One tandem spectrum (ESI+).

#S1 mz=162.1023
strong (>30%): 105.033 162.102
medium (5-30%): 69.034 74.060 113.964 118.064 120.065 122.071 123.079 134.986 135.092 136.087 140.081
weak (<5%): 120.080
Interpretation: Tentative composition C9H12N3+. This spectrum alone may not be enough to confirm it. Observed at 492 s.

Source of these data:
Acquired on: Q Exactive
Run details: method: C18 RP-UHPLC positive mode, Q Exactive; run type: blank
Dataset: SEED Grants - - Urine
Keywords: GNPS, Urine, SEED Grants, Metabolomics
Accession: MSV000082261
